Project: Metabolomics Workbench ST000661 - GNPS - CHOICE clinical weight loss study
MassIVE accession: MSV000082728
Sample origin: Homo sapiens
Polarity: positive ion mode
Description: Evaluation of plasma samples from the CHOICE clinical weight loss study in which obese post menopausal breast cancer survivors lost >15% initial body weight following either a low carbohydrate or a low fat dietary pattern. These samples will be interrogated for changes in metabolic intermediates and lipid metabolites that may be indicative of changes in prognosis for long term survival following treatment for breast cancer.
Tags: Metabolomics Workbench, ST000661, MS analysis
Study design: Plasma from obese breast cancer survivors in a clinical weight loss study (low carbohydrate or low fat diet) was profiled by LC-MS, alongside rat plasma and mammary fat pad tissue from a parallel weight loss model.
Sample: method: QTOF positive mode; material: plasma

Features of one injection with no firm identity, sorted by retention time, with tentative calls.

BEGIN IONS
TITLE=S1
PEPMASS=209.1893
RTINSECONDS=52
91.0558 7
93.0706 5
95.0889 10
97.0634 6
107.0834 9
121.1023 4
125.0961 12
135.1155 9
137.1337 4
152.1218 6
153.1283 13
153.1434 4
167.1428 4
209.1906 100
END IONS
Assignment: The ion is C14H25O+. This scan alone may not settle the call.

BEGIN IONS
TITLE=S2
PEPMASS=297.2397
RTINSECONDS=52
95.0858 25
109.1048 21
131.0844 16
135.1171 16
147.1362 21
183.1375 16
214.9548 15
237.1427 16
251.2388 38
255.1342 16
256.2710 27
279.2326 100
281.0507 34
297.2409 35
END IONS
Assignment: Small ions: 95.0858 C7H11+. Formula: undetermined. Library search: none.

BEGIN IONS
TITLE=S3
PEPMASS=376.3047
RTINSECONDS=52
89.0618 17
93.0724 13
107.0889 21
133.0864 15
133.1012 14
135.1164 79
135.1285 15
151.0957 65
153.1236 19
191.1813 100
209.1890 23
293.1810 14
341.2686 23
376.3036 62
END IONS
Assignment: Best ion formula, uncertain: C20H42NO5+. This scan alone may not settle the call.

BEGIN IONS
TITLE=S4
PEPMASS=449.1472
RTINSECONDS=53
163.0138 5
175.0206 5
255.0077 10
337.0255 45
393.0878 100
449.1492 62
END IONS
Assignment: Candidate ion formulas, none certain: C20H25N4O6S+ (81% of fragment height). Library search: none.

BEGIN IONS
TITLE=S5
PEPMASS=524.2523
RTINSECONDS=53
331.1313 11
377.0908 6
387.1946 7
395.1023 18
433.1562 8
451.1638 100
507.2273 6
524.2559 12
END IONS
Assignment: Formula: undetermined. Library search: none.

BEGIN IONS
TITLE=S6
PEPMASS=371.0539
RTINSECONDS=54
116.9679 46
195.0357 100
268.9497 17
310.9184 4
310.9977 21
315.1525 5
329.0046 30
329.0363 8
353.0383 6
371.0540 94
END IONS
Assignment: Likely metal adduct ion.

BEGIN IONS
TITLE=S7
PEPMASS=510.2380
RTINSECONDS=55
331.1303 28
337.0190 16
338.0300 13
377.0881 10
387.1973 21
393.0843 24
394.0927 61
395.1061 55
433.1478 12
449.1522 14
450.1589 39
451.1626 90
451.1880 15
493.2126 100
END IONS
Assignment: C22H42NO8P2+; most likely C22H38O8P2 as [M+NH4]+. No structure assigned. This scan alone may not settle the call.
Assigned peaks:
  338.0300 = C11H16O8P2+•
  394.0927 = C15H24O8P2+•
  450.1589 = C19H32O8P2+•
  451.1626 = C19H33O8P2+
  451.1880 = C19H35NO7P2+•
  493.2126 = C22H39O8P2+

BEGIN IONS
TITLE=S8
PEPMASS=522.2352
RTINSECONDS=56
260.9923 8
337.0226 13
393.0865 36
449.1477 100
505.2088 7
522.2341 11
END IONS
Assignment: Candidate ion formulas, none certain: C23H40NO10S+ (87% of fragment height). The first would be C23H36O10S as [M+NH4]+. Under C23H40NO10S+: assigned ions: 505.2088 C23H37O10S+, 449.1477 C19H29O10S+, 393.0865 C15H21O10S+, 337.0226 C11H13O10S+, 260.9923 C5H9O10S+. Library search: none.

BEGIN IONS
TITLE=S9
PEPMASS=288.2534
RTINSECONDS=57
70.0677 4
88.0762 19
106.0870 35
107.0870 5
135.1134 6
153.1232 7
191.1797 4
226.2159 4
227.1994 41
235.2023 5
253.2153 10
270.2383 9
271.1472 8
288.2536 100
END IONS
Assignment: Likely Lauryl diethanolamide, CCCCCCCCCCCC(=O)N(CCO)CCO or a close isomer (C16H33NO3, [M+H]+). Class: Fatty Acyls.
Chance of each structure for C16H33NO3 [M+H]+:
  Lauryl diethanolamide, CCCCCCCCCCCC(=O)N(CCO)CCO: 88%
  none of these: 12%
Assigned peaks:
  88.0762 = C4H10NO+
  106.0870 = C4H12NO2+
  191.1797 = C14H23+
  226.2159 = C14H28NO+
  227.1994 = C14H27O2+
  253.2153 = C16H29O2+
  288.2536 = C16H34NO3+ precursor

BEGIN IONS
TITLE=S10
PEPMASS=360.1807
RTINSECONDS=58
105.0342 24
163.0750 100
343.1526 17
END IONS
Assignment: [M+NH4]+ of C20H22O5; a weak lead is Di(propylene glycol) dibenzoate, CC(COCC(C)OC(=O)c1ccccc1)OC(=O)c1ccccc1 or something close to it.
Chance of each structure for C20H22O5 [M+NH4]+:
  Di(propylene glycol) dibenzoate, CC(COCC(C)OC(=O)c1ccccc1)OC(=O)c1ccccc1: 40%
  3-(3-benzoyloxypropoxy)propyl benzoate, O=C(OCCCOCCCOC(=O)c1ccccc1)c1ccccc1: 8%
  2-(2-benzoyloxypropoxy)propyl benzoate, CC(COC(=O)c1ccccc1)OCC(C)OC(=O)c1ccccc1: 4%
  2-(1-benzoyloxypropan-2-yloxy)propyl benzoate, CC(COC(=O)c1ccccc1)OC(C)COC(=O)c1ccccc1: 3%
  none of these: 45%
Assigned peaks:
  105.0342 = C7H5O+
  163.0750 = C10H11O2+
  343.1526 = C20H23O5+

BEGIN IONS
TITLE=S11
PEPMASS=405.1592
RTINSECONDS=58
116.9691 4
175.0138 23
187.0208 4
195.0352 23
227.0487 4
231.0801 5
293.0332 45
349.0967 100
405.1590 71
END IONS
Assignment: Precursor loses C4H8 to 349.0967. Candidate ion formulas, none certain: C19H25N4O4S+ (85% of fragment height). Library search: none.

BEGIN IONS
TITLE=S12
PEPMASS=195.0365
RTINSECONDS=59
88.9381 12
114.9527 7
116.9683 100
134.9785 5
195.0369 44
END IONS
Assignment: Likely inorganic or metal-containing ion.

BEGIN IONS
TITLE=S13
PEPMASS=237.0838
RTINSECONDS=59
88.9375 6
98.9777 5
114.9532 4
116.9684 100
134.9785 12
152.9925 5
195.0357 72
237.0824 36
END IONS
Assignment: Likely calcium adduct ion: CaC8H21O3S+.

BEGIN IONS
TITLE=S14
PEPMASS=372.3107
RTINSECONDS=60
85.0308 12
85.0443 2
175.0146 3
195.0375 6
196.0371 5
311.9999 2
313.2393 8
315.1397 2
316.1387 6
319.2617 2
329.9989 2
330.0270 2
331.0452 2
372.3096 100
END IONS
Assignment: The ion is C21H42NO4+.

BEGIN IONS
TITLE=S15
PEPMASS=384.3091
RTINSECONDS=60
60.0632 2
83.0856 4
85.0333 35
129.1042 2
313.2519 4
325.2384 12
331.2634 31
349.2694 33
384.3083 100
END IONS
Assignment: Best ion formula, uncertain: C22H42NO4+. This scan alone may not settle the call.
